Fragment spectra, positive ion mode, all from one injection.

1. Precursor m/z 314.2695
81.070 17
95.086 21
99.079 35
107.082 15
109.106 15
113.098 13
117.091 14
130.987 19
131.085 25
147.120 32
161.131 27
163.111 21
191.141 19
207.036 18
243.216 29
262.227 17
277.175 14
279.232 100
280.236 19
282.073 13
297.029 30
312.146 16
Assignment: Tentatively the lipid FA 18:2;O (C18H32O3, [M+NH4]+). Some main peaks are unassigned, so the spectrum may be mixed. Retention 3.7 min.

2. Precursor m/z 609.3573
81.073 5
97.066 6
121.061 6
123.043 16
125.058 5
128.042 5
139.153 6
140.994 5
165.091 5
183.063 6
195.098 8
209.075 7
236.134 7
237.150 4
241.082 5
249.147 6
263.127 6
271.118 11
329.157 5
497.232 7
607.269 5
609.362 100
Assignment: Not annotated. Retention 8.9 min.

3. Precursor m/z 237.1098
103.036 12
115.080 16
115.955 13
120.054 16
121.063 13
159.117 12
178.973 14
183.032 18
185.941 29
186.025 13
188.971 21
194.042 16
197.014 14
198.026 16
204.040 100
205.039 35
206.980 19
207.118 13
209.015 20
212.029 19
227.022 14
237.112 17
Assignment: No annotation. Retention 4.9 min.

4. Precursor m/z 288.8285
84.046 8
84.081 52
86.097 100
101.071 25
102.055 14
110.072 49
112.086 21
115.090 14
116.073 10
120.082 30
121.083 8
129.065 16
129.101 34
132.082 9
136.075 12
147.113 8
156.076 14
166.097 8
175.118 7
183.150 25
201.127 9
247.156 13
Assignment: Small ions: 86.097 C5H12N+, 84.081 C5H10N+, 84.046 C4H6NO+. Retention 2.2 min.

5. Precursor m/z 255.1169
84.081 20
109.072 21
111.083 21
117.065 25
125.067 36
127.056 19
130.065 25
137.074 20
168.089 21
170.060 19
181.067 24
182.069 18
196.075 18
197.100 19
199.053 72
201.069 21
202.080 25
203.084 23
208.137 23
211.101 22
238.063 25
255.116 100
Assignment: Losses from the precursor: C4H8 to 199.053. Small ions: 84.081 C5H10N+. Retention 3.0 min.

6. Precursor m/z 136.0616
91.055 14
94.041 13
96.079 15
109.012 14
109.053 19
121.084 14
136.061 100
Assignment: Ion formula probably C5H6N5+. This scan alone may not settle the call. Retention 10.0 min.

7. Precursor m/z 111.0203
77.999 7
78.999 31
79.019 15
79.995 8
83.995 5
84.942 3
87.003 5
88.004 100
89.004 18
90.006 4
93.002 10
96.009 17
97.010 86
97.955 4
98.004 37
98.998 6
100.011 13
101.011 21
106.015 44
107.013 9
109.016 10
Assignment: Small ions: 96.009 C4H2NO2+. Retention 6.9 min.

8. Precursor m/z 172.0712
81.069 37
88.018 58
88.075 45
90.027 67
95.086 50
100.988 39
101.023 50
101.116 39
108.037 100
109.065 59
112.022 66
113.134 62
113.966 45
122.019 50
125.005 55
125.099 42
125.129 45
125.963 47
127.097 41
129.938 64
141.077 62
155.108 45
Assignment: Small ions: 101.023 C4H5O3+, 88.075 C4H10NO+. Retention 3.8 min.

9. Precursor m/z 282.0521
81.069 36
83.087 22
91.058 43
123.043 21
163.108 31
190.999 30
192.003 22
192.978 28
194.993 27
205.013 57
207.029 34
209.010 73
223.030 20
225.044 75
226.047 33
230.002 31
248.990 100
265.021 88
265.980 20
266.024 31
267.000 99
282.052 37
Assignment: Not annotated. Retention 4.6 min.

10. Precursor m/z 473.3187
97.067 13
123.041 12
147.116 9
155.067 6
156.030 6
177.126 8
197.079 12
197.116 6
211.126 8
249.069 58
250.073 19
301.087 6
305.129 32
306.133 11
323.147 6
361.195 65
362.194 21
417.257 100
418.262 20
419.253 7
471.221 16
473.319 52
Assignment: C29H46O3P+; most likely C29H45O3P as [M+H]+. No structure assigned. Class: Benzene and substituted derivatives. Estimated probability 0.85. Retention 8.0 min.
Ranked candidates for C29H45O3P [M+H]+: CC(C)(C)c1ccc(OP(C)(=O)Oc2ccc(C(C)(C)C)cc2C(C)(C)C)c(C(C)(C)C)c1 (0.25); bis(2,4-ditert-butylphenyl) methyl phosphite, COP(Oc1ccc(C(C)(C)C)cc1C(C)(C)C)Oc1ccc(C(C)(C)C)cc1C(C)(C)C (0.14); Cc1cc(C(C)(C)C)c(OP(O)Oc2ccc(C(C)(C)C)cc2C(C)(C)C)c(C(C)(C)C)c1 (0.11); none of these (0.50)
Fragment ions: m/z 147.116 C11H15+; m/z 249.069 C13H14O3P+; m/z 305.129 C17H22O3P+ (loss of C12H24); m/z 361.195 C21H30O3P+ (loss of C8H16); m/z 417.257 C25H38O3P+ (loss of C4H8)

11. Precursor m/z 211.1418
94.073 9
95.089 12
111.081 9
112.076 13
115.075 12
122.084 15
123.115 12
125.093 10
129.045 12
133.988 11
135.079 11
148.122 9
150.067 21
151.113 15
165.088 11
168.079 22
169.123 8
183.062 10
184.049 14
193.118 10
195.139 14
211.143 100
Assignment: Not annotated. Retention 10.0 min.

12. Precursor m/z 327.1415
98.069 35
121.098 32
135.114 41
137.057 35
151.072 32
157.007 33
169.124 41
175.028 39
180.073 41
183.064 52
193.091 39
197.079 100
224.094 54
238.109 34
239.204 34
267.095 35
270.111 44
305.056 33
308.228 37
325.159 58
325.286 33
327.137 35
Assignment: Ion formula probably C14H24NaO7+. The call may need more than this one scan. Some main peaks are unassigned, so the spectrum may be mixed. Retention 4.9 min.

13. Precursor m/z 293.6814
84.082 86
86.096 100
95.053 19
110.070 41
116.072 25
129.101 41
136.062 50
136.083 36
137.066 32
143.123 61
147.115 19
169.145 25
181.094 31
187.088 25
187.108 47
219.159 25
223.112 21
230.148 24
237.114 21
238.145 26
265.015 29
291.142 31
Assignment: Small ions: 86.096 C5H12N+, 84.082 C5H10N+. Retention 1.4 min.

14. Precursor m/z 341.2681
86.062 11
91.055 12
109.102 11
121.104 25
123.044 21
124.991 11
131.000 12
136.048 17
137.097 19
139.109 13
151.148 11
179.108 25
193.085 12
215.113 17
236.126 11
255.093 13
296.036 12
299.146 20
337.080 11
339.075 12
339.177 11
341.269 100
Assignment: Small ions: 151.148 C11H19+, 109.102 C8H13+, 91.055 C7H7+. Retention 5.8 min.

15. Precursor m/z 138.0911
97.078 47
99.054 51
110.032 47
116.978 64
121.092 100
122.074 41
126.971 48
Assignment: Composition C8H12NO+; not identified further. This scan alone may not settle the call. Retention 10.0 min.

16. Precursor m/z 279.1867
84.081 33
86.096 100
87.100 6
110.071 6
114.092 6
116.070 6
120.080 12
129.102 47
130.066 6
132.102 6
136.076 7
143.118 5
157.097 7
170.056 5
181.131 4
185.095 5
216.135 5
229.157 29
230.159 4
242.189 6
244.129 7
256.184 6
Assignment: Small ions: 130.066 C9H8N+, 120.080 C8H10N+, 114.092 C6H12NO+, 86.096 C5H12N+, 84.081 C5H10N+. Retention 2.4 min.

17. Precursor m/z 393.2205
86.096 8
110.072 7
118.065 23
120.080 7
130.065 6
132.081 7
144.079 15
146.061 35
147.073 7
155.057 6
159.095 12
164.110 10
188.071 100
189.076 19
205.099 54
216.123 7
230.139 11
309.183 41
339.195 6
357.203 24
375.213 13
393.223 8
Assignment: Small ions: 132.081 C9H10N+, 130.065 C9H8N+, 118.065 C8H8N+, 86.096 C5H12N+. Retention 1.3 min.

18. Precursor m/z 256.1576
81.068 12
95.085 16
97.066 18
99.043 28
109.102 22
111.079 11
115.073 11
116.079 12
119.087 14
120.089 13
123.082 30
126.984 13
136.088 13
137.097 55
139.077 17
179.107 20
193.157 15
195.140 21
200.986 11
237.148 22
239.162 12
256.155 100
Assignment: Small ions: 109.102 C8H13+. Retention 8.6 min.

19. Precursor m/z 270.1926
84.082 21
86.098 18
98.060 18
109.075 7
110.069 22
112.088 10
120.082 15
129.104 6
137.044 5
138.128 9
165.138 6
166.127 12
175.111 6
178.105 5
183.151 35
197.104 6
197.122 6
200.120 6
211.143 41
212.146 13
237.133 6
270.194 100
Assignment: Ion formula probably C12H24N5O2+. Estimated probability 0.66. Retention 0.7 min.
Ranked candidates for C12H23N5O2 [M+H]+: cyclo(L-Leu-Arg), CC(C)CC1NC(=O)C(CCCNC(=N)N)NC1=O (0.38); CCC(C)C1NC(=O)C(CCCNC(=N)N)NC1=O (in silico) (0.04); none of these (0.58)
Fragment ions: m/z 84.082 C5H10N+ (loss of C7H14N4O2); m/z 86.098 C5H12N+ (loss of C7H12N4O2); m/z 98.060 C5H8NO+ (loss of C7H16N4O); m/z 109.075 C6H9N2+ (loss of C6H15N3O2); m/z 112.088 C5H10N3+ (loss of C7H14N2O2); m/z 138.128 C9H16N+ (loss of C3H8N4O2); m/z 175.111 C10H13N3+•; m/z 183.151 C10H19N2O+ (loss of C2H5N3O); m/z 197.104 C8H13N4O2+ (loss of C4H11N); m/z 270.194 C12H24N5O2+ (precursor)

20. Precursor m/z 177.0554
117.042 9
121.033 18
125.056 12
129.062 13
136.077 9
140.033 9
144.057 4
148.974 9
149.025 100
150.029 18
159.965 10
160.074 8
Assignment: Composition C10H9O3+; not identified further. This scan alone may not settle the call. Some main peaks are unassigned, so the spectrum may be mixed. Retention 3.8 min.

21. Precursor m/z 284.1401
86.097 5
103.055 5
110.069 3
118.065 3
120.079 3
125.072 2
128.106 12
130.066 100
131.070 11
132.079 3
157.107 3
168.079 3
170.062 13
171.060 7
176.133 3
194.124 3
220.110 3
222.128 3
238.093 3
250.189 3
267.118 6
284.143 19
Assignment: cyclo(L-Trp-L-Pro), O=C1NC(Cc2c[nH]c3ccccc23)C(=O)N2CCCC12 or a close isomer (C16H17N3O2, [M+H]+). Class: Carboxylic acids and derivatives. This scan alone may not settle the call. Estimated probability 0.91. Retention 2.8 min.
Ranked candidates for C16H17N3O2 [M+H]+: cyclo(L-Trp-L-Pro), O=C1NC(Cc2c[nH]c3ccccc23)C(=O)N2CCCC12 (0.91); none of these (0.09)
Fragment ions: m/z 86.097 C5H12N+ (loss of C11H6N2O2); m/z 103.055 C8H7+ (loss of C8H11N3O2); m/z 130.066 C9H8N+ (loss of C7H10N2O2); m/z 284.143 C16H18N3O2+ (precursor)

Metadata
Organism: Eggerthella lenta
MS platform: maXis
Preparation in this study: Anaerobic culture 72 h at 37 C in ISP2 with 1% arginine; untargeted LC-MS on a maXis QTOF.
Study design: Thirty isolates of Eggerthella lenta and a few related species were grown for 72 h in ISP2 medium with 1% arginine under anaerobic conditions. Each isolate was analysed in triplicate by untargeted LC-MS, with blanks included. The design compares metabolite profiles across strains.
Run details: medium: ISP2 with 1% arginine; strain: DSM11863; method: maXis; time: 72 h; setting: anaerobic, 37 C
Data set: UCSF E lenta cultures of 30 isolates
Tags: culture
